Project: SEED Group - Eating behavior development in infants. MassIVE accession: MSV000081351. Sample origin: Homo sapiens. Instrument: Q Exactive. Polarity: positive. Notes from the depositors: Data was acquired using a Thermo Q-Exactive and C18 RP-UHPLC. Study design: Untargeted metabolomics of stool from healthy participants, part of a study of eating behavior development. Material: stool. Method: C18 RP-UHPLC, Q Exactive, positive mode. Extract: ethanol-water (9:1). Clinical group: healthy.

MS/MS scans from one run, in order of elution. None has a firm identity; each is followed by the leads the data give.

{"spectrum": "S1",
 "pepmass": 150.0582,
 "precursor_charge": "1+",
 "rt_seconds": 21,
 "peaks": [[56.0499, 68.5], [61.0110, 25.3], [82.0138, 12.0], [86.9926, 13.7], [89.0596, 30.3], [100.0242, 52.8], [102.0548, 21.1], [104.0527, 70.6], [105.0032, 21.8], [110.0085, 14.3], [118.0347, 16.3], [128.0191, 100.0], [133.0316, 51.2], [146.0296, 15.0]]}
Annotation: The ion is C5H12NO2S+. Likely class: Carboxylic acids and derivatives. (p = 1.00).
Peak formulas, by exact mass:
  m/z 56.0499 C3H6N+ loss of C2H6O2S
  m/z 61.0110 C2H5S+ loss of C3H7NO2
  m/z 89.0596 C4H9O2+ loss of CH3NS
  m/z 102.0548 C4H8NO2+ loss of CH4S
  m/z 104.0527 C4H10NS+ loss of CH2O2
  m/z 133.0316 C5H9O2S+ loss of NH3

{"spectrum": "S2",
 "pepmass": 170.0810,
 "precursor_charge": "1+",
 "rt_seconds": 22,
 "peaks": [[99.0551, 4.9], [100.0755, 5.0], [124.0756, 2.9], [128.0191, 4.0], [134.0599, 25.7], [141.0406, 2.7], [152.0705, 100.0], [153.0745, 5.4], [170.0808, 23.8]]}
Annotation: [M+H]+ of C8H11NO3, probably pyridoxine, Cc1ncc(CO)c(CO)c1O. (p = 0.78).
Peak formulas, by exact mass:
  m/z 100.0755 C5H10NO+ loss of C3H2O2
  m/z 134.0599 C8H8NO+ loss of 2 H2O
  m/z 152.0705 C8H10NO2+ loss of H2O
  m/z 170.0808 C8H12NO3+ precursor
Ranked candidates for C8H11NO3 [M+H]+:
  pyridoxine, Cc1ncc(CO)c(CO)c1O 0.78
  none of these 0.22

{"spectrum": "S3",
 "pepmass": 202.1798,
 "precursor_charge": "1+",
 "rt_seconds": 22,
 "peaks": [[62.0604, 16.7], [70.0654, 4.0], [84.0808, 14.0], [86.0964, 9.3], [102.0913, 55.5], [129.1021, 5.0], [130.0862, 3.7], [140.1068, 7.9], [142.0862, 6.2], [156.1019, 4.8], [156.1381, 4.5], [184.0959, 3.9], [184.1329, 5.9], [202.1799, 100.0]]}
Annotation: Tentatively 4-Hydroxy-1-(2-hydroxyethyl)-2,2,6,6-tetramethylpiperidine, CC1(C)CC(O)CC(C)(C)N1CCO (C11H23NO2, [M+H]+). (p = 0.50).
Peak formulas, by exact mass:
  m/z 62.0604 C2H8NO+ loss of C9H16O
  m/z 70.0654 C4H8N+ loss of C7H16O2
  m/z 84.0808 C5H10N+ loss of C6H14O2
  m/z 86.0964 C5H12N+ loss of C6H12O2
  m/z 102.0913 C5H12NO+ loss of C6H12O
  m/z 130.0862 C6H12NO2+ loss of C5H12
  m/z 140.1068 C8H14NO+ loss of C3H10O
  m/z 156.1381 C9H18NO+ loss of C2H6O
  m/z 202.1799 C11H24NO2+ precursor
Ranked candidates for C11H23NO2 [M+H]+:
  4-Hydroxy-1-(2-hydroxyethyl)-2,2,6,6-tetramethylpiperidine, CC1(C)CC(O)CC(C)(C)N1CCO 0.50
  1-(2-hydroxyethyl)-2,2,5,5-tetramethylpiperidin-4-ol, CC1(C)CN(CCO)C(C)(C)CC1O 0.08
  2,2-diethyl-1-hydroxy-6,6-dimethylpiperidin-4-ol, CCC1(CC)CC(O)CC(C)(C)N1O 0.04
  1-(2-hydroxyethyl)-2,2,5,6-tetramethylpiperidin-4-ol, CC1C(O)CC(C)(C)N(CCO)C1C 0.04
  none of these 0.34

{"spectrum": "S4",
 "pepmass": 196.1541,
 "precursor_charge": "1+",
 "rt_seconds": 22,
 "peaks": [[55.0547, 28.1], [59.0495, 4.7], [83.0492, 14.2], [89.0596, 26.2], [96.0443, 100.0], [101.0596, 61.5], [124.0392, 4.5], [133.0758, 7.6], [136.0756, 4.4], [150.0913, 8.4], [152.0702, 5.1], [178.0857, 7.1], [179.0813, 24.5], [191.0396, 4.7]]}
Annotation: Ion C8H22NO4+, likely [M+NH4]+ of C8H18O4; structure open. (p = 0.75).
Peak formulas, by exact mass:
  m/z 55.0547 C4H7+ loss of C4H15NO4
  m/z 59.0495 C3H7O+ loss of C5H15NO3
  m/z 83.0492 C5H7O+ loss of C3H15NO3
  m/z 89.0596 C4H9O2+ loss of C4H13NO2
  m/z 101.0596 C5H9O2+ loss of C3H13NO2

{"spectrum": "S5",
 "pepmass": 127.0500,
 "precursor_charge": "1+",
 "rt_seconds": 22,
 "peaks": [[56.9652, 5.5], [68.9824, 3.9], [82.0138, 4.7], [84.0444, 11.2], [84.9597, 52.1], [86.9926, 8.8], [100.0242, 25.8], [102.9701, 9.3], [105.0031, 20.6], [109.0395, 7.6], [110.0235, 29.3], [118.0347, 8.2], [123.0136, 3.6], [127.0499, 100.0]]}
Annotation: [M+H]+ of C5H6N2O2, probably Thymine, Cc1cnc(O)nc1O.

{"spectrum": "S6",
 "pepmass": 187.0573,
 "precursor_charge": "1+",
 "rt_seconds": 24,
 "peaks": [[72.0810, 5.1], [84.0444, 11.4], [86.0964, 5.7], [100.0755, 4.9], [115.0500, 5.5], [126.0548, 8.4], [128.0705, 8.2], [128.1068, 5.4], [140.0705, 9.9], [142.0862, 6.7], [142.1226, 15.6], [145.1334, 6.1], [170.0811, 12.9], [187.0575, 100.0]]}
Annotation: Small ions: 115.0500 C4H7N2O2+, 84.0444 C4H6NO+. Often a marker: 84.0444 (glutamate or glutamine fragment); isomers are possible.

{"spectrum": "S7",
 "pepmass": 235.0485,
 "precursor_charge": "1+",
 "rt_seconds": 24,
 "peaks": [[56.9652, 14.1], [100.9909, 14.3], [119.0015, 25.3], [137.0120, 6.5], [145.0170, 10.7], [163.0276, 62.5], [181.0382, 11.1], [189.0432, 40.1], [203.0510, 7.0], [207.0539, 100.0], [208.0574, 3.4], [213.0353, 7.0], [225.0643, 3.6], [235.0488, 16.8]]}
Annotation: Likely metal adduct ion. (p = 0.90)

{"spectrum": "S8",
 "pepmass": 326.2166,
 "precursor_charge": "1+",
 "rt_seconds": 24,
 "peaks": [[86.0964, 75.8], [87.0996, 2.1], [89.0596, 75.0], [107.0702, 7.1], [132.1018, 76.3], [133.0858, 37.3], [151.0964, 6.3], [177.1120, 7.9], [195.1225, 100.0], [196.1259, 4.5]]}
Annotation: Tentative composition C14H32NO7+. This ion alone may not settle the call. (p = 0.87).
Peak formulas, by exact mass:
  m/z 86.0964 C5H12N+
  m/z 89.0596 C4H9O2+
  m/z 107.0702 C4H11O3+
  m/z 132.1018 C6H14NO2+ loss of C8H18O5
  m/z 151.0964 C6H15O4+ loss of C8H17NO3
  m/z 177.1120 C8H17O4+ loss of C6H15NO3
  m/z 195.1225 C8H19O5+ loss of C6H13NO2

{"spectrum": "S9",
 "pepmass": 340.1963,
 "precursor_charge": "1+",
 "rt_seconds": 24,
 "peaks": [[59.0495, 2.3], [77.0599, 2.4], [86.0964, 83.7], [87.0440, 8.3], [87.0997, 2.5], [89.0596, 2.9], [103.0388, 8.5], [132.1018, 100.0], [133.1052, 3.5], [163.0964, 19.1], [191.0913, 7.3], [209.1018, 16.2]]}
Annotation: Tentative composition C14H30NO8+. (p = 0.66).
Peak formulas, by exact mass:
  m/z 86.0964 C5H12N+
  m/z 87.0440 C4H7O2+
  m/z 103.0388 C4H7O3+
  m/z 132.1018 C6H14NO2+
  m/z 163.0964 C7H15O4+ loss of C7H15NO4
  m/z 191.0913 C8H15O5+ loss of C6H15NO3
  m/z 209.1018 C8H17O6+ loss of C6H13NO2

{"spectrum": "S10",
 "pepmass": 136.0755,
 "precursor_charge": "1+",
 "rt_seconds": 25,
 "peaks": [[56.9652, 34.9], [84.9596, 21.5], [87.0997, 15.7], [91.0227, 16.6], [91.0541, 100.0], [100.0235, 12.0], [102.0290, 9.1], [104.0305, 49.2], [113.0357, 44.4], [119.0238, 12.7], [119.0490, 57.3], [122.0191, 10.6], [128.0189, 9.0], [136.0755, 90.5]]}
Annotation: The ion is C8H10NO+.

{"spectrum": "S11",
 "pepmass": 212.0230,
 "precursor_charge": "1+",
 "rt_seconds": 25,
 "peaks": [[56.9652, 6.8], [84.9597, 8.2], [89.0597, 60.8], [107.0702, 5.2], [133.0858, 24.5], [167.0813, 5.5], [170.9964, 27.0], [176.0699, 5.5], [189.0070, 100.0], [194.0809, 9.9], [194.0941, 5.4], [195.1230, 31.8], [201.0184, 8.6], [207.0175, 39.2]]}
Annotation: Likely metal adduct ion. (p = 0.51)

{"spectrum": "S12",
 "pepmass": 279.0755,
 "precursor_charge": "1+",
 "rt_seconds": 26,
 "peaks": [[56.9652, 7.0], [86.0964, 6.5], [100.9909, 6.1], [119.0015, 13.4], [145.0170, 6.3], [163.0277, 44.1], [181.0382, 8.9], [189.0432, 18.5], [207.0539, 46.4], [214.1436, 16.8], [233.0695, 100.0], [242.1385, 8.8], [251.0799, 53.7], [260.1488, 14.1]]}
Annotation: Ranked ion formulas (unconfirmed): C8H15N4O5S+ (73% of fragment height). Precursor loses CO to 251.0799, CH2O2 to 233.0695. Small ions: 86.0964 C5H12N+.

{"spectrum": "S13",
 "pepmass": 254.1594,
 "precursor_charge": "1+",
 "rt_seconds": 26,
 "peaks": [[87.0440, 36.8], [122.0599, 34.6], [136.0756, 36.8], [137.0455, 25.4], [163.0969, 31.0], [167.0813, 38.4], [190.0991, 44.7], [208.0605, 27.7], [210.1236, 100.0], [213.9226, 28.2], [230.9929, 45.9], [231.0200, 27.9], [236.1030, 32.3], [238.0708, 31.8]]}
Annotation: Ion C11H20N5O2+, likely [M+H]+ of C11H19N5O2; structure open. A better scan would help confirm this. (p = 0.79).
Peak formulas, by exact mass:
  m/z 87.0440 C4H7O2+ loss of C7H13N5
  m/z 122.0599 C7H8NO+ loss of C4H12N4O
  m/z 136.0756 C8H10NO+ loss of C3H10N4O
  m/z 137.0455 C5H5N4O+ loss of C6H15NO
  m/z 163.0969 C8H11N4+ loss of C3H9NO2
  m/z 167.0813 C8H11N2O2+ loss of C3H9N3
  m/z 210.1236 C10H16N3O2+ loss of CH4N2
Ranked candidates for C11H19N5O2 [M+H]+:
  Verpacamide A, NC(N)=NCCCC1NC(=O)C2CCCN2C1=O 0.36
  none of these 0.64

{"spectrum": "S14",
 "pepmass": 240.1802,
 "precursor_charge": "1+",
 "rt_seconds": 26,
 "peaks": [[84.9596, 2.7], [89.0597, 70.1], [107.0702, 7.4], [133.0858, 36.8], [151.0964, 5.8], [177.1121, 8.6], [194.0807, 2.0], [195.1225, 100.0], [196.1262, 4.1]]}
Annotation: [M+NH4]+ of C10H22O5, probably 3,6,9,12-Tetraoxatetradecan-1-ol, CCOCCOCCOCCOCCO. (p = 0.73).
Peak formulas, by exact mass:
  m/z 89.0597 C4H9O2+ loss of C6H17NO3
  m/z 107.0702 C4H11O3+ (*OCCOCCO)
  m/z 151.0964 C6H15O4+ (*OCCOCCOCCO)
  m/z 177.1121 C8H17O4+ loss of C2H9NO
  m/z 195.1225 C8H19O5+ loss of C2H7N
Ranked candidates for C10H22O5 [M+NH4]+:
  3,6,9,12-Tetraoxatetradecan-1-ol, CCOCCOCCOCCOCCO 0.73
  none of these 0.27

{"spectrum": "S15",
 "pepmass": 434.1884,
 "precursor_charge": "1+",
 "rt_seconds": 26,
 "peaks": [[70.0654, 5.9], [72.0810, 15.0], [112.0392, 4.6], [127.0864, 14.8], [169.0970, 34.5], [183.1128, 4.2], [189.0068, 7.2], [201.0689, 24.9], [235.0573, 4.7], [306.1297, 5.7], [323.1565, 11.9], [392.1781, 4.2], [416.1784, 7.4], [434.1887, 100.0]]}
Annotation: Ion C17H32N5O4S2+, likely [M+H]+ of C17H31N5O4S2; structure open. Likely class: Carboxylic acids and derivatives. (p = 0.87).
Peak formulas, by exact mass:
  m/z 70.0654 C4H8N+
  m/z 72.0810 C4H10N+
  m/z 112.0392 C5H6NO2+
  m/z 127.0864 C6H11N2O+
  m/z 169.0970 C8H13N2O2+
  m/z 183.1128 C9H15N2O2+
  m/z 189.0068 C4H5N4O3S+
  m/z 306.1297 C12H24N3O2S2+ loss of C5H8N2O2
  m/z 323.1565 C12H27N4O2S2+ loss of C5H5NO2
  m/z 392.1781 C15H30N5O3S2+ loss of C2H2O
  m/z 416.1784 C17H30N5O3S2+ loss of H2O
  m/z 434.1887 C17H32N5O4S2+ precursor

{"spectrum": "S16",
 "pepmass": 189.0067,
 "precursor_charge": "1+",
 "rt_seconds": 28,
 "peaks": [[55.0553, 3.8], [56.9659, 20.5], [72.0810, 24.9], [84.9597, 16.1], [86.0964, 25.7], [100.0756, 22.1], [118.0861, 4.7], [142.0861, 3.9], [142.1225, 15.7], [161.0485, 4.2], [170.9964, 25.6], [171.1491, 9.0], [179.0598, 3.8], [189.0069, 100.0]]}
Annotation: Precursor loses H2O to 170.9964, C5H8O4 to 56.9659.

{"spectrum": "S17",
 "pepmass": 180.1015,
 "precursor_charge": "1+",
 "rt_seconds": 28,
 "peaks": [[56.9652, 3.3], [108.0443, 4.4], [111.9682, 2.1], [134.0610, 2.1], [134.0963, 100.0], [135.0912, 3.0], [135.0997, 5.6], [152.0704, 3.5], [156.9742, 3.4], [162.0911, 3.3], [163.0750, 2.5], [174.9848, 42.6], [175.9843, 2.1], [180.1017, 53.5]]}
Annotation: Tentatively N-Methylphenylalanine, CNC(Cc1ccccc1)C(=O)O (C10H13NO2, [M+H]+). (p = 0.56).
Peak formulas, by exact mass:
  m/z 108.0443 C6H6NO+ loss of C4H8O
  m/z 134.0963 C9H12N+ loss of CH2O2
  m/z 180.1017 C10H14NO2+ precursor
Ranked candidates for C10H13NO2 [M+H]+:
  N-Methylphenylalanine, CNC(Cc1ccccc1)C(=O)O 0.56
  none of these 0.44

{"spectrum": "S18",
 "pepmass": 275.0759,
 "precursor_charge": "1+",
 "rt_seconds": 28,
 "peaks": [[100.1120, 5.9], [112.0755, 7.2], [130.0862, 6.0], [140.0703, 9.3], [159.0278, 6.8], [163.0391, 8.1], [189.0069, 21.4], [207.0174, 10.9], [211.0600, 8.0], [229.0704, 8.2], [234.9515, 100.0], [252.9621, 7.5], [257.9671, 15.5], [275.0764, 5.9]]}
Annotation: The ion is C10H12N4NaO4+. A better scan would help confirm this. Some main peaks are unassigned, so the spectrum may be mixed.

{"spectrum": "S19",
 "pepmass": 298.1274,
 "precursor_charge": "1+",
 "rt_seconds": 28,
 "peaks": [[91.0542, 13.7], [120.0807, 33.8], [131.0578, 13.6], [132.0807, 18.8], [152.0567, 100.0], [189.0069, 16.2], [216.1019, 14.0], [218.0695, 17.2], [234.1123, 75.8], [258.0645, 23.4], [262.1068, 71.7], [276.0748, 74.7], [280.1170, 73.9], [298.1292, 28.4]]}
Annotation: Ion C14H20NO6+, likely [M+H]+ of C14H19NO6; structure open. (p = 0.90).
Peak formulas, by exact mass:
  m/z 91.0542 C7H7+
  m/z 120.0807 C8H10N+ loss of C6H10O6
  m/z 132.0807 C9H10N+ loss of C5H10O6
  m/z 216.1019 C13H14NO2+ loss of CH6O4
  m/z 234.1123 C13H16NO3+ loss of CH2O2 + H2O
  m/z 262.1068 C14H16NO4+ loss of 2 H2O
  m/z 280.1170 C14H18NO5+ loss of H2O
  m/z 298.1292 C14H20NO6+ precursor
Ranked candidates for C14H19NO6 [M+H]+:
  O=C(O)C(Cc1ccccc1)NCC1(O)OCC(O)C1O 0.24
  O=C(O)C(Cc1ccccc1)NCC(=O)C(O)C(O)CO 0.19
  none of these 0.57

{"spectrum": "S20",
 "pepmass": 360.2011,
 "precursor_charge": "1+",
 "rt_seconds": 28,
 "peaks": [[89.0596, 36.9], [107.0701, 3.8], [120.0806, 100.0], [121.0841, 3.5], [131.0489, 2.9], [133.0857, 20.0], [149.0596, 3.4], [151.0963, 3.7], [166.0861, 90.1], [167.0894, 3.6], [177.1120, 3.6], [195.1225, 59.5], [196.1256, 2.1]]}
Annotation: Ranked ion formulas (unconfirmed): C17H30NO7+ (90% of fragment height). Under C17H30NO7+: main product ions: 195.1225 C8H19O5+, 166.0861 C9H12NO2+, 89.0596 C4H9O2+.

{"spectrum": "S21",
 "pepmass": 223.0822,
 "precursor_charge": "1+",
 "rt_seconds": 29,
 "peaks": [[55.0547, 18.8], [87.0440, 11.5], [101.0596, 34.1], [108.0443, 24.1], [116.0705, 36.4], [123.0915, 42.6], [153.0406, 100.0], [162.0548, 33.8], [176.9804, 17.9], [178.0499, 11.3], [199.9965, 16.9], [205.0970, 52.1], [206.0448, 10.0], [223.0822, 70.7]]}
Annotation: Ion C9H11N4O3+, likely [M+H]+ of C9H10N4O3; structure open. (p = 0.84).
Peak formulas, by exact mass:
  m/z 55.0547 C4H7+ loss of C5H4N4O3
  m/z 87.0440 C4H7O2+ loss of C5H4N4O
  m/z 101.0596 C5H9O2+ loss of C4H2N4O
  m/z 108.0443 C6H6NO+ loss of C3H5N3O2
  m/z 123.0915 C7H11N2+ loss of C2N2O3
  m/z 153.0406 C5H5N4O2+ loss of C4H6O
  m/z 223.0822 C9H11N4O3+ precursor

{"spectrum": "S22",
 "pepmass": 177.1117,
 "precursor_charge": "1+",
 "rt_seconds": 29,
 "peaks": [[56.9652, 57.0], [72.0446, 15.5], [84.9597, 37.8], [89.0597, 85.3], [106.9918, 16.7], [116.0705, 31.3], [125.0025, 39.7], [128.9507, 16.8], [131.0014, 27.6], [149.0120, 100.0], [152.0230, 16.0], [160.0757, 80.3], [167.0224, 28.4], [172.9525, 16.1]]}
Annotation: The ion at 89.0597 would be the monomer if this is a proton-bound dimer. Small ions: 116.0705 C5H10NO2+, 89.0597 C4H9O2+. Often a marker: 89.0597 (polyethylene glycol unit); isomers are possible.

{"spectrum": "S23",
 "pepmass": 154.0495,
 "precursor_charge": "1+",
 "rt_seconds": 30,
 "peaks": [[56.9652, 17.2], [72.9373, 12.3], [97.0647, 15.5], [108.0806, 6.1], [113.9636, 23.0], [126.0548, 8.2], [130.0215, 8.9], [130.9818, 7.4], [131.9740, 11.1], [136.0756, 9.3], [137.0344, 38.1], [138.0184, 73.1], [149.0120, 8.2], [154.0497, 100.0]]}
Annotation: Tentative composition C7H8NO3+.

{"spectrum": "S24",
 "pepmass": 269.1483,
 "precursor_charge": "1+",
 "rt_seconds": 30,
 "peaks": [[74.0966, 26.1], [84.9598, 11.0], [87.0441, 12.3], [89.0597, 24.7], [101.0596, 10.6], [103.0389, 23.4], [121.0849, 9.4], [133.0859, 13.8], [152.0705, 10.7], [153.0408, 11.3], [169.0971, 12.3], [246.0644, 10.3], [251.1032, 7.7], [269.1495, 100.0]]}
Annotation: Ranked ion formulas (unconfirmed): C13H21N2O4+ (60% of fragment height). Small ions: 169.0971 C8H13N2O2+, 152.0705 C8H10NO2+, 103.0389 C4H7O3+, 101.0596 C5H9O2+, 89.0597 C4H9O2+, 87.0441 C4H7O2+, 74.0966 C4H12N+. Often a marker: 89.0597 (polyethylene glycol unit); isomers are possible.

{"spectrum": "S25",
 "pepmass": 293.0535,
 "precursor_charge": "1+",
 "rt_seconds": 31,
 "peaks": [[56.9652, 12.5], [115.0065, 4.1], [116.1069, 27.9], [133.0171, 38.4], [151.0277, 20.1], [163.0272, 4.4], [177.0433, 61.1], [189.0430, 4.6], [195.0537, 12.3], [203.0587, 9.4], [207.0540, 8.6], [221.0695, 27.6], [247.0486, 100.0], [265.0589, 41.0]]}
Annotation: Likely calcium adduct ion: CaC9H17O8+. (p = 0.74)

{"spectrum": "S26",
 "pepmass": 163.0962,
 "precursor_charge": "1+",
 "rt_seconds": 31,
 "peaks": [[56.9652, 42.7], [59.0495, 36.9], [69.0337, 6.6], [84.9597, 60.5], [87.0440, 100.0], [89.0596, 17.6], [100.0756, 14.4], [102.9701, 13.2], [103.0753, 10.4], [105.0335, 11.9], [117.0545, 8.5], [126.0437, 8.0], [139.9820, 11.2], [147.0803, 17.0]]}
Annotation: Ion C7H15O4+, likely [M+H]+ of C7H14O4; structure open.

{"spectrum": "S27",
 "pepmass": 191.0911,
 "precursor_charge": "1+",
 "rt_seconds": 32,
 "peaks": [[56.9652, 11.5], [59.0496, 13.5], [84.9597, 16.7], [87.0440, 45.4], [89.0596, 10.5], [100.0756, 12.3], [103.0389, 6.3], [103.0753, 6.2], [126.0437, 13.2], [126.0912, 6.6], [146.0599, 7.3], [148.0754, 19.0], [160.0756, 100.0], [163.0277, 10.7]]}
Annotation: Tentative composition C8H15O5+. Some main peaks are unassigned, so the spectrum may be mixed.

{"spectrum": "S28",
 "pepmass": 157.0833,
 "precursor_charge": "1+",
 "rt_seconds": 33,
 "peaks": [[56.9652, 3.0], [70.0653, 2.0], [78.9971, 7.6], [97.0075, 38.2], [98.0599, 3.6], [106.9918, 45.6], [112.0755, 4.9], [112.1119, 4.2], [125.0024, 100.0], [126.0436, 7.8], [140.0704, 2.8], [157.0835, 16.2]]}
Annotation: Tentative composition C6H14NaO3+. A better scan would help confirm this. Some main peaks are unassigned, so the spectrum may be mixed.

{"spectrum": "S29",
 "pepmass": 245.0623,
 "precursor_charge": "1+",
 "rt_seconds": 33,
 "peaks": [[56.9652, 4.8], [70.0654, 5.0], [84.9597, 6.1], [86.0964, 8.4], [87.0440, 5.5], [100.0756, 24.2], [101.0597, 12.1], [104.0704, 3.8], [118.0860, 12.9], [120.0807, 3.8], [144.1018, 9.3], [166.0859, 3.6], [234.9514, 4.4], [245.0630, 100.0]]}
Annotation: Small ions: 101.0597 C5H9O2+, 87.0440 C4H7O2+.
